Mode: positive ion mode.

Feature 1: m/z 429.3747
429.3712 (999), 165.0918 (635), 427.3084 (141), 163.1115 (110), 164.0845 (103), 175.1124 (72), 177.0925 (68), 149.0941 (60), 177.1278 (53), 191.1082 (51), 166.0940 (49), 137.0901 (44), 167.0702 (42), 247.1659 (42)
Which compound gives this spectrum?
Best ion formula, uncertain: C29H49O2+. Eluted at 9.7 min.

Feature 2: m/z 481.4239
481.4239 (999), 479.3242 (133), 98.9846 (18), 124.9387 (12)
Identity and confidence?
Best ion formula, uncertain: C28H58NaO4+. Another ion of the same compound would help confirm this. Eluted at 9.7 min.

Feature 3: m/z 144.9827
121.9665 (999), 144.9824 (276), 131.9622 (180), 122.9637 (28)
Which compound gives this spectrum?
Likely inorganic or metal-containing ion. Eluted at 9.8 min.

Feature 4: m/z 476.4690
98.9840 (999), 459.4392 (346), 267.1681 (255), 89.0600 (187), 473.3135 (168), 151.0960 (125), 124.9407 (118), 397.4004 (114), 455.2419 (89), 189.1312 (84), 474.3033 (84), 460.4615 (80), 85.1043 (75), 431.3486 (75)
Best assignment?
Best ion formula, uncertain: C28H62NO4+. Some main peaks are unassigned, so the spectrum may be mixed. Eluted at 9.8 min.

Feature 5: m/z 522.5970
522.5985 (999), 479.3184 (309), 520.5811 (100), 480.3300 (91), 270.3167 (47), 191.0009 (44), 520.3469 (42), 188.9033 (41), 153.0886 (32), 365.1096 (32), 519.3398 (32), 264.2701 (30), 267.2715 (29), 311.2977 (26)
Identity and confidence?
Best ion formula, uncertain: C36H76N+. Eluted at 9.8 min.

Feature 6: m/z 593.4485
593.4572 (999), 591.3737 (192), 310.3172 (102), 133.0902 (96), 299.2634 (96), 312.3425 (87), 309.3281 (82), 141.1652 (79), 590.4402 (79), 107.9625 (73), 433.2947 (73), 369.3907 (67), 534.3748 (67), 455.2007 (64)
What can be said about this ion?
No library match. No formula scored well. Precursor loses C3H9N to 534.3748. Eluted at 9.8 min.

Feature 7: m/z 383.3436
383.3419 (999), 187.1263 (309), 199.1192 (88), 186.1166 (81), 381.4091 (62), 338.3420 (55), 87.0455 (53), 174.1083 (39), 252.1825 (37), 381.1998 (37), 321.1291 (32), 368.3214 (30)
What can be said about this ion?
Best ion formula, uncertain: C26H43N2+. This scan alone may not settle the call. Eluted at 9.9 min.

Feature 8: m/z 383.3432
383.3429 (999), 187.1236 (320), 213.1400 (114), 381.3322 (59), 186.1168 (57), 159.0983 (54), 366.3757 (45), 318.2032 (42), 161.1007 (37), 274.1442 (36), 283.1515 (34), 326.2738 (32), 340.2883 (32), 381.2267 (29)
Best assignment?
Best ion formula, uncertain: C26H43N2+. This scan alone may not settle the call. Eluted at 9.9 min.

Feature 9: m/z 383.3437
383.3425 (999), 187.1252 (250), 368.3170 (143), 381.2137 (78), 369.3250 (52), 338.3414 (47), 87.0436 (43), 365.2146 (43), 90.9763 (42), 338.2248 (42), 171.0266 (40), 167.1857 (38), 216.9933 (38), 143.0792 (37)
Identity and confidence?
Best ion formula, uncertain: C26H43N2+. This scan alone may not settle the call. Eluted at 9.9 min.

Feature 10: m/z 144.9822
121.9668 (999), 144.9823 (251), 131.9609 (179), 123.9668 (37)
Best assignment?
Likely inorganic or metal-containing ion. Eluted at 9.9 min.

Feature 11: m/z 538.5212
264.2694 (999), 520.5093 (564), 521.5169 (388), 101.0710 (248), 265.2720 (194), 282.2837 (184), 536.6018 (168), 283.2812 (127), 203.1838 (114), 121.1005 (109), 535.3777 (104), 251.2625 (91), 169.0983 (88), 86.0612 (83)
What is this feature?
C34H68NO3+; most likely C34H67NO3 as [M+H]+. No structure assigned. Class: Sphingolipids. Eluted at 9.9 min.
Assigned peaks: 520.5093 C34H66NO2+ loss of H2O; 264.2694 C18H34N+; 121.1005 C9H13+

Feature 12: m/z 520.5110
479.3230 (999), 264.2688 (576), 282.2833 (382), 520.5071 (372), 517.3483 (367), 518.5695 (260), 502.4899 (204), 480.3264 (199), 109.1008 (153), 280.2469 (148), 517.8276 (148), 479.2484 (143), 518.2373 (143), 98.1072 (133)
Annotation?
Composition C34H66NO2+; not identified further. This scan alone may not settle the call. Some main peaks are unassigned, so the spectrum may be mixed. Eluted at 9.9 min.

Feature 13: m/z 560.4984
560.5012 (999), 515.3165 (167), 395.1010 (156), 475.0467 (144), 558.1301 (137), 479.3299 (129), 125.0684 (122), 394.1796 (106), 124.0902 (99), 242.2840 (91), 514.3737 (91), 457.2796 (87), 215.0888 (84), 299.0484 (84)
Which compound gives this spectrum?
Best ion formula, uncertain: C34H67NNaO3+. Another ion of the same compound would help confirm this. Eluted at 9.9 min.

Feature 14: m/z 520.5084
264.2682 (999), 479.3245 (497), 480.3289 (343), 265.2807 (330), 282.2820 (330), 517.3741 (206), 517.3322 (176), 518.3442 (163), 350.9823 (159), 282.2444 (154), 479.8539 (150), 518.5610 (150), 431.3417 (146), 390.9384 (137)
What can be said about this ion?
Best ion formula, uncertain: C34H66NO2+. Some main peaks are unassigned, so the spectrum may be mixed. Eluted at 10.0 min.

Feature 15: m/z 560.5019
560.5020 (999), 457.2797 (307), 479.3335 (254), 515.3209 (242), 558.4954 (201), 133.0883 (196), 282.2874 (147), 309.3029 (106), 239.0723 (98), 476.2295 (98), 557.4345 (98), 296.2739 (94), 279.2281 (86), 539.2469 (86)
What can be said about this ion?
Best ion formula, uncertain: C36H66NO3+. This scan alone may not settle the call. Eluted at 10.0 min.

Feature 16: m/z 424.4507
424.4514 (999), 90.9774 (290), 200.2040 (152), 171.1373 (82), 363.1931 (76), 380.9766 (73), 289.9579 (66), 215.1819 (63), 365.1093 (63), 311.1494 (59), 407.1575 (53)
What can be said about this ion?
Best ion formula, uncertain: C28H58NO+. This scan alone may not settle the call. Eluted at 10.0 min.

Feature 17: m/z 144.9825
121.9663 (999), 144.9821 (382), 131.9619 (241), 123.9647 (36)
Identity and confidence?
Likely inorganic or metal-containing ion. Eluted at 10.0 min.

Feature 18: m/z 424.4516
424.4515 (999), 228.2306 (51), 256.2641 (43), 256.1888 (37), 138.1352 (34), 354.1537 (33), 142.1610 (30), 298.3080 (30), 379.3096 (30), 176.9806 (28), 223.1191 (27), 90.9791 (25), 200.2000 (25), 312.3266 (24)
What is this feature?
Best ion formula, uncertain: C28H58NO+. Eluted at 10.0 min.

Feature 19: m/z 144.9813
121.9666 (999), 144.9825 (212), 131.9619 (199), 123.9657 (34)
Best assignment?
Likely inorganic or metal-containing ion. Eluted at 10.0 min.

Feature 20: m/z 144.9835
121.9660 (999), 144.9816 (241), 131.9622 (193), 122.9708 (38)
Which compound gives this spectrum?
Best ion formula, uncertain: C5H2N2NaS+. This scan alone may not settle the call. Some main peaks are unassigned, so the spectrum may be mixed. Eluted at 10.0 min.

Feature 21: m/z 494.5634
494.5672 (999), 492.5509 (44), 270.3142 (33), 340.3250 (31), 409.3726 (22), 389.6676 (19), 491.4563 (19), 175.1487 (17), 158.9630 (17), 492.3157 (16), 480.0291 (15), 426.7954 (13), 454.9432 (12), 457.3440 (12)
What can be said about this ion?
Best ion formula, uncertain: C34H72N+. This scan alone may not settle the call. Eluted at 10.0 min.

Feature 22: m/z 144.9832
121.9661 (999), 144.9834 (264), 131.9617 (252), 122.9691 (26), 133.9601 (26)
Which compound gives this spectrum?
Best ion formula, uncertain: C5H2N2NaS+. This scan alone may not settle the call. Some main peaks are unassigned, so the spectrum may be mixed. Eluted at 10.1 min.

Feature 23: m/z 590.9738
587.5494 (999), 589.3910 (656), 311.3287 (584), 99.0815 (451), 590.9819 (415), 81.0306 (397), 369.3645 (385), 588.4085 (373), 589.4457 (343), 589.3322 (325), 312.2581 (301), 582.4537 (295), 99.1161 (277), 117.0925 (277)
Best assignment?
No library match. No formula scored well. Low-mass fragments fit 99.1161 C7H15+. Eluted at 10.1 min.

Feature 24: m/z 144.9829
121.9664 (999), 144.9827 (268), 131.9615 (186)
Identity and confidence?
Likely inorganic or metal-containing ion. Eluted at 10.1 min.

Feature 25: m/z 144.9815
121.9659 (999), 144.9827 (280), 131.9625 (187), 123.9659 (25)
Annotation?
Likely inorganic or metal-containing ion. Eluted at 10.3 min.

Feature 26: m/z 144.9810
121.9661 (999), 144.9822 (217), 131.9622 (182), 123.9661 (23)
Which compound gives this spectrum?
Likely inorganic or metal-containing ion. Eluted at 10.3 min.

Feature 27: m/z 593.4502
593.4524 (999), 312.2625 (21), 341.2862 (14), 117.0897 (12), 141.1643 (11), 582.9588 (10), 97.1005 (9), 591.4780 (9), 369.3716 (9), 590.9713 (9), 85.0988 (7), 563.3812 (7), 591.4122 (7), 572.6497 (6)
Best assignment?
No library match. No formula scored well. Low-mass fragments fit 141.1643 C10H21+, 97.1005 C7H13+. Eluted at 10.4 min.

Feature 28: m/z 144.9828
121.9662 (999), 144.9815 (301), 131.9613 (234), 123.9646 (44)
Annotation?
Likely inorganic or metal-containing ion. Eluted at 10.4 min.

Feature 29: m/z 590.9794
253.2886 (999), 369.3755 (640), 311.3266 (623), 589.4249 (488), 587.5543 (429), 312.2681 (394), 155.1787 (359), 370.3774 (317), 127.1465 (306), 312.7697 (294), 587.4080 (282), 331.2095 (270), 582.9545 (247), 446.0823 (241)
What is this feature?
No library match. No formula scored well. Low-mass fragments fit 155.1787 C11H23+. Eluted at 10.4 min.

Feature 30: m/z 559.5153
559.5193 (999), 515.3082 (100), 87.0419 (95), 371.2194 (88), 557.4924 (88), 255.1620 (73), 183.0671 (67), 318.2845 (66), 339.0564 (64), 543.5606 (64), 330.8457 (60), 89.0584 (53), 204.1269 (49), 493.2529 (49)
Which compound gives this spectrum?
Best ion formula, uncertain: C34H68N2NaO2+. Another ion of the same compound would help confirm this. Eluted at 10.5 min.

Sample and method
Sample origin: Homo sapiens
Mass spectrometer: maXis impact HD
Material: stool (fecal swab)
Extract: 90% ethanol-water
Method: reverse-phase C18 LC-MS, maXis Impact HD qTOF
Data set: American Gut Phase 1 - Metabolomics
Repository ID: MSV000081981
